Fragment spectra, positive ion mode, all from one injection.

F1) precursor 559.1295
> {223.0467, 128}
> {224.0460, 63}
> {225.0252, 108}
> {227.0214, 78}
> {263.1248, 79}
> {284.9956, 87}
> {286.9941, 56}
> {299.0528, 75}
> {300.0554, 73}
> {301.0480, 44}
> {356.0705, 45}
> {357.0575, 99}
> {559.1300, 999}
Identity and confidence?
Best ion formula, uncertain: C26H25ClN6NaO3S+. This scan alone may not settle the call. (p = 0.69). Observed at 6.2 min.
Annotated peaks: 559.1300: precursor; 299.0528: C20H11OS+; 286.9941: C10H5ClN4NaO3+; 225.0252: C10H10ClN2S+; 223.0467: C6H9ClN6Na+
Chance of each structure for C26H25ClN6O3S [M+Na]+: 8% N#CCCN(C1CCCC1)S(=O)(=O)c1ccc(Nc2ncc3c(n2)-c2ccc(Cl)cc2NC(=O)C3)cc1; 3% [C-]#[N+]CCN(C1CCCC1)S(=O)(=O)c1ccc(Nc2ncc3c(n2)-c2ccc(Cl)cc2NC(=O)C3)cc1; 89% something else

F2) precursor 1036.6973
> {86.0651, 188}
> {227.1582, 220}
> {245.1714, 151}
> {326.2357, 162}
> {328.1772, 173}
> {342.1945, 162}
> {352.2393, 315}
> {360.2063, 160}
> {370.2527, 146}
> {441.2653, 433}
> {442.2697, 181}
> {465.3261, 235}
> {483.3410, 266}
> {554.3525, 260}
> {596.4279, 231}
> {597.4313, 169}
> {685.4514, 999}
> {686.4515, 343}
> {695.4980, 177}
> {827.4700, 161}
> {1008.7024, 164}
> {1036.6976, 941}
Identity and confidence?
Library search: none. Formula: undetermined. Neutral losses: CO to 1008.7024. Observed at 6.3 min.

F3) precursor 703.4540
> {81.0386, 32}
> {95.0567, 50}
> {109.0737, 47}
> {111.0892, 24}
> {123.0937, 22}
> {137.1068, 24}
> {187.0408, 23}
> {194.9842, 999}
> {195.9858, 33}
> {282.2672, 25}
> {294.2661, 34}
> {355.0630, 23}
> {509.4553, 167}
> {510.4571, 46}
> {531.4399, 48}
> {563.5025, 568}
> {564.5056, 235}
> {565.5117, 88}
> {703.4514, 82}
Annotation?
Best ion formula, uncertain: C35H69NaO10P+. Observed at 6.6 min.
Annotated peaks: 703.4514: precursor; 563.5025: C34H68NaO4+

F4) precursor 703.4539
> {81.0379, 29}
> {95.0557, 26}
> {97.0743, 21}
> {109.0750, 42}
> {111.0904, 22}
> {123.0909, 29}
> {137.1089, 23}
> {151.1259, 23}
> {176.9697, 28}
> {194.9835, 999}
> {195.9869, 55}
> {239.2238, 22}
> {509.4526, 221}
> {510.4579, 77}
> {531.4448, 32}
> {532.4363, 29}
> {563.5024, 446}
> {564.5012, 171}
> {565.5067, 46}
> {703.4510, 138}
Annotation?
Best ion formula, uncertain: C35H69NaO10P+. Observed at 6.7 min.
Annotated peaks: 703.4510: precursor; 563.5024: C34H68NaO4+; 509.4526: C30H62NaO4+

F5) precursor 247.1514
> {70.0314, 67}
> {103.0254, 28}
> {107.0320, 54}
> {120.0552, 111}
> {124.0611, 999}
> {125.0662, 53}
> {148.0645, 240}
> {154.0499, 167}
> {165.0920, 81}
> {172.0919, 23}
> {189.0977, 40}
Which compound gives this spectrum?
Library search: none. Formula: undetermined. Observed at 6.7 min.

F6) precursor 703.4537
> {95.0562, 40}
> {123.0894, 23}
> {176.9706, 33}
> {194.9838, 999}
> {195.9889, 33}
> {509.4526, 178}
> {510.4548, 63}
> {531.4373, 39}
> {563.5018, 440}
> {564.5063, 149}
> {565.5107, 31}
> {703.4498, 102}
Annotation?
Best ion formula, uncertain: C35H69NaO10P+. Observed at 6.7 min.
Annotated peaks: 703.4498: precursor; 563.5018: C34H68NaO4+; 509.4526: C30H62NaO4+

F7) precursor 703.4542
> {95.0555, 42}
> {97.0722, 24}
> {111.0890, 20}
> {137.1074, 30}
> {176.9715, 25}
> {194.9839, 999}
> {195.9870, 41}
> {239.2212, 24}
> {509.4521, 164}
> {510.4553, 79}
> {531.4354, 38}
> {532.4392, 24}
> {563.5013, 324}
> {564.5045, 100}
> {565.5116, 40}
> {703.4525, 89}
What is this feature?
Best ion formula, uncertain: C35H69NaO10P+. Observed at 6.7 min.
Annotated peaks: 703.4525: precursor; 563.5013: C34H68NaO4+

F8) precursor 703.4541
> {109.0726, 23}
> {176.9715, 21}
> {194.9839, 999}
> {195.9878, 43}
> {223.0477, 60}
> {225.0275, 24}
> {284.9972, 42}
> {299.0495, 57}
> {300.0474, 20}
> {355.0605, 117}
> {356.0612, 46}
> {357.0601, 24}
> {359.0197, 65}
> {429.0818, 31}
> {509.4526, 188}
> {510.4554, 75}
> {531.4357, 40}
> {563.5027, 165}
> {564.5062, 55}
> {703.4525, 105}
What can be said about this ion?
Best ion formula, uncertain: C35H69NaO10P+. Observed at 6.9 min.
Annotated peaks: 703.4525: precursor; 563.5027: C34H68NaO4+; 509.4526: C30H62NaO4+; 284.9972: C5H11NaO10P+

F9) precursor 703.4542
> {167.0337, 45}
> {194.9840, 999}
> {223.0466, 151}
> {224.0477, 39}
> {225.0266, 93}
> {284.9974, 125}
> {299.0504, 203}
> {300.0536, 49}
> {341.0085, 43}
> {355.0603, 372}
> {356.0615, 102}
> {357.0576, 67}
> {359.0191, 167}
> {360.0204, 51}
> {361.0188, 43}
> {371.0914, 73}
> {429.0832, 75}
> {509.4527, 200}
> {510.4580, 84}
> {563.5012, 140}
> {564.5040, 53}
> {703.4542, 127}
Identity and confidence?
Best ion formula, uncertain: C35H69NaO10P+. Observed at 6.9 min.
Annotated peaks: 703.4542: precursor; 563.5012: C34H68NaO4+; 509.4527: C30H62NaO4+; 299.0504: C7H17NaO9P+; 284.9974: C5H11NaO10P+; 167.0337: C8H7O4+

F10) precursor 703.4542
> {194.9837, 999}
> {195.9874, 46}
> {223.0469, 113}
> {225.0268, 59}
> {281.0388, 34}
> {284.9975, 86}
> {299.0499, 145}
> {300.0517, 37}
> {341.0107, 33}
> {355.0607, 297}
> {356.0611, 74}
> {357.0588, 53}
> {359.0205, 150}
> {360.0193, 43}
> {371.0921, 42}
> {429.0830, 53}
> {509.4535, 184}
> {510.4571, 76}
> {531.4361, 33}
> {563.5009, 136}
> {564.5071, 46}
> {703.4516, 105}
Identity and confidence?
Best ion formula, uncertain: C35H69NaO10P+. Observed at 6.9 min.
Annotated peaks: 703.4516: precursor; 563.5009: C34H68NaO4+; 509.4535: C30H62NaO4+; 284.9975: C5H11NaO10P+

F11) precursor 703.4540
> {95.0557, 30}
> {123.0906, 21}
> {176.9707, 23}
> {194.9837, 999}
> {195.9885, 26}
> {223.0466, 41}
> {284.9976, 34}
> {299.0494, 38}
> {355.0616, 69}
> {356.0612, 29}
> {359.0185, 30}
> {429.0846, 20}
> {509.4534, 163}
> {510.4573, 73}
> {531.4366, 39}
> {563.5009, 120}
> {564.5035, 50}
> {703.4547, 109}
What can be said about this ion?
Best ion formula, uncertain: C35H69NaO10P+. Observed at 7.0 min.
Annotated peaks: 703.4547: precursor; 563.5009: C34H68NaO4+; 509.4534: C30H62NaO4+

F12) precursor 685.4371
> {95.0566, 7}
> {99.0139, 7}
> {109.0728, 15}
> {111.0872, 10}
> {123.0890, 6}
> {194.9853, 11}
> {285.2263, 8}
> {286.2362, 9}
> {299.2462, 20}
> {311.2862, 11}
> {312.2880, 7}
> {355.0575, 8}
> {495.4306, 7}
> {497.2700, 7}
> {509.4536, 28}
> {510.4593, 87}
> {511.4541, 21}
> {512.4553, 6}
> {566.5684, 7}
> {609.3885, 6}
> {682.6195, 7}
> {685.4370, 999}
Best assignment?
Best ion formula, uncertain: C37H67O7P2+. This scan alone may not settle the call. Observed at 7.3 min.

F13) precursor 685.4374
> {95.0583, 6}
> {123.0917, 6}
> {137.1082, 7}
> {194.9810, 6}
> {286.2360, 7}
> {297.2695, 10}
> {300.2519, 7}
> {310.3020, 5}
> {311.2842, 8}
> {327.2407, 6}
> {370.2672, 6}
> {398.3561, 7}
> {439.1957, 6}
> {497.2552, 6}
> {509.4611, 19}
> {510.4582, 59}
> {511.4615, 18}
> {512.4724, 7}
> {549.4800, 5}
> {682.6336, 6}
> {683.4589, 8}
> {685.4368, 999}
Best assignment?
Best ion formula, uncertain: C37H67O7P2+. This scan alone may not settle the call. Observed at 7.3 min.

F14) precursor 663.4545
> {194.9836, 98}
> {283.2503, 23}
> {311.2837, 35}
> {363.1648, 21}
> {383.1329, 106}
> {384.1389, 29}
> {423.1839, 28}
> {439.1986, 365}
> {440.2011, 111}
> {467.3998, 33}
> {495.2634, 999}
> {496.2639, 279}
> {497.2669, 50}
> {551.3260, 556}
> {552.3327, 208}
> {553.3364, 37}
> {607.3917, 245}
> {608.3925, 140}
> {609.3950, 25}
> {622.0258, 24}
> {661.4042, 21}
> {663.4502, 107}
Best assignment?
Likely Tris(2,4-di-tert-butylphenyl)phosphate, CC(C)(C)c1ccc(OP(=O)(Oc2ccc(C(C)(C)C)cc2C(C)(C)C)Oc2ccc(C(C)(C)C)cc2C(C)(C)C)c(C(C)(C)C)c1 (C42H63O4P, [M+H]+). Observed at 7.3 min.

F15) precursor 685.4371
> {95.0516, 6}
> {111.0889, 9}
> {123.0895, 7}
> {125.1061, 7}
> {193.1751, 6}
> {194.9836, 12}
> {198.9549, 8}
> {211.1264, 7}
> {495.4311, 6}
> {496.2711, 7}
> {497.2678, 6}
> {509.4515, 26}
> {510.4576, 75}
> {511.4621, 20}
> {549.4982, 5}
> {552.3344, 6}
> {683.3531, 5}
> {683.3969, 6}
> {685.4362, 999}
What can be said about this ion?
Best ion formula, uncertain: C37H67O7P2+. This scan alone may not settle the call. (p = 0.80). Observed at 7.3 min.
Annotated peaks: 685.4362: precursor; 198.9549: C3H5O6P2+

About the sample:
Study organism: Skin microbe isolates
Acquired on: impact HD
Preparation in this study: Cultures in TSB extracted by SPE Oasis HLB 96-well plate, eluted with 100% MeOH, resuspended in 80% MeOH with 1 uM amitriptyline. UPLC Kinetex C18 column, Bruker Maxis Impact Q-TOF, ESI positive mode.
Extract: SPE HLB, 100% MeOH elution
Setting: human skin isolate
Medium: TSB
Material: culture extract of skin isolate
Title: Human Skin Microbiome Isolates
Accession: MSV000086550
